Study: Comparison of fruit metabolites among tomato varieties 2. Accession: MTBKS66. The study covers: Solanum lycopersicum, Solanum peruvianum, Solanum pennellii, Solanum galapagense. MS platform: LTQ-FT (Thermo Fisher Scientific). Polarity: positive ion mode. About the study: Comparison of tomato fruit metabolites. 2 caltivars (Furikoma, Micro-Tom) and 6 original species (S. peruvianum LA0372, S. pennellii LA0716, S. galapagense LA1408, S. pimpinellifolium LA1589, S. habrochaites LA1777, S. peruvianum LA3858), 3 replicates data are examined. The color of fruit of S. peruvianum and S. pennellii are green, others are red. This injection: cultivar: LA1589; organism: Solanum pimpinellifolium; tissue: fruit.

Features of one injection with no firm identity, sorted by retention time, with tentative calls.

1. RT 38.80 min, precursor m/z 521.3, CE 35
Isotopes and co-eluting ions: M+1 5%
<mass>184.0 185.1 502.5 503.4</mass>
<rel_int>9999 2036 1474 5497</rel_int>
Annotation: Tentative composition C26H51NO7P+. The selected precursor is its M+1 isotope peak.

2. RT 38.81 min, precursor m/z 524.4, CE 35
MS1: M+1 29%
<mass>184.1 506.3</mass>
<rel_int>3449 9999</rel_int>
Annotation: Tentative composition C26H55NO7P+. A better scan would help confirm this.

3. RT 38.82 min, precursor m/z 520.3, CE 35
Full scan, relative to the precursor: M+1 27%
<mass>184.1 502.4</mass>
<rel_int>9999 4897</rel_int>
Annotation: Tentative composition C26H51NO7P+. A better scan would help confirm this.

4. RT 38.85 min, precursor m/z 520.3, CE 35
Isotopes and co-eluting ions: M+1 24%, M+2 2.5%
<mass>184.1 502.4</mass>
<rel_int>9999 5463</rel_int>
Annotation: Tentative composition C26H51NO7P+. A better scan would help confirm this.

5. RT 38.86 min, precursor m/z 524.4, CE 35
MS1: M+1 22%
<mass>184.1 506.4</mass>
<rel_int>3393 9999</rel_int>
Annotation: Tentative composition C26H55NO7P+. A better scan would help confirm this.

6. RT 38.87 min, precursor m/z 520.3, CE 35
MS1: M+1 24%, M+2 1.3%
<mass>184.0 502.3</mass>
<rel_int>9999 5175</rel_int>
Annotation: Tentatively the lipid LPC 18:2 (C26H50NO7P, [M+H]+). A better scan would help confirm this.

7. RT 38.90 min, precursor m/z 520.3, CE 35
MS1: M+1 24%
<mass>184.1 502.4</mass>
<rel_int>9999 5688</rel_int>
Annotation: Tentative composition C26H51NO7P+. A better scan would help confirm this.

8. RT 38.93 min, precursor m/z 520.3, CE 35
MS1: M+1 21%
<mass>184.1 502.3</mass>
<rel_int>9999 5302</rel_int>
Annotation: Likely formula C26H50NO7P ([M+H]+, ion C26H51NO7P+). Class: Glycerophospholipids. A better scan would help confirm this.

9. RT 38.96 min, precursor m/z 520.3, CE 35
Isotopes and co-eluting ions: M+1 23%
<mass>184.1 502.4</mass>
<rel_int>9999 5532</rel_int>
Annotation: Tentative composition C26H51NO7P+. A better scan would help confirm this.

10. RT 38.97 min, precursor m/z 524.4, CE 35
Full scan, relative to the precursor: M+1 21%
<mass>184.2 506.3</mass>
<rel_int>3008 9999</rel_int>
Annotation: Ion formula C26H55NO7P+; adduct and structure open. A better scan would help confirm this.

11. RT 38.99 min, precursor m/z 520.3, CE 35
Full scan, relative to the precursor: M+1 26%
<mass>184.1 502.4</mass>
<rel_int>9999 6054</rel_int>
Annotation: Tentative composition C26H51NO7P+. A better scan would help confirm this.

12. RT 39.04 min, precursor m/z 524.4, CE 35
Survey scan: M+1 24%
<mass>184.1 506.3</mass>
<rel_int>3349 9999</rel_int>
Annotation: Ion formula C26H55NO7P+; adduct and structure open. A better scan would help confirm this.

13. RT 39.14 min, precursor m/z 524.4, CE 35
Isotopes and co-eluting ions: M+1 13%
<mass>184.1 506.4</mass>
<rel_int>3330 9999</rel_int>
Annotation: Ion formula C26H55NO7P+; adduct and structure open. A better scan would help confirm this.

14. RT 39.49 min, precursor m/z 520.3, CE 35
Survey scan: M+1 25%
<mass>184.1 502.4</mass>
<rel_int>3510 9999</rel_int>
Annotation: Tentative composition C26H51NO7P+. A better scan would help confirm this.

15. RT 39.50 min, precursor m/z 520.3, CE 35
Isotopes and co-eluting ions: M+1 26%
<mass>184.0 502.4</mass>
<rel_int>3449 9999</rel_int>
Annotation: Tentative composition C26H51NO7P+. A better scan would help confirm this.

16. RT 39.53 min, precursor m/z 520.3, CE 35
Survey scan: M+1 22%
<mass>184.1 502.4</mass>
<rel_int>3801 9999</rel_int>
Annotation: Tentative composition C26H51NO7P+. A better scan would help confirm this.

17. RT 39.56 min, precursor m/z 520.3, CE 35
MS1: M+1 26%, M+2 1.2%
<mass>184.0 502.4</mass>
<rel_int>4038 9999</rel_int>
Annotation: Tentative composition C26H51NO7P+. A better scan would help confirm this.

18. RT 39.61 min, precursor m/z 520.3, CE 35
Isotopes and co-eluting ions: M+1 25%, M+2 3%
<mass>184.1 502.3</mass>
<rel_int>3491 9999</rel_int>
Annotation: Tentative composition C26H51NO7P+. A better scan would help confirm this.

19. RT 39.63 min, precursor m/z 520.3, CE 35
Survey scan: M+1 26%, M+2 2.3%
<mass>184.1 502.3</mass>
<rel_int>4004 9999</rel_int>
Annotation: Tentative composition C26H51NO7P+. A better scan would help confirm this.
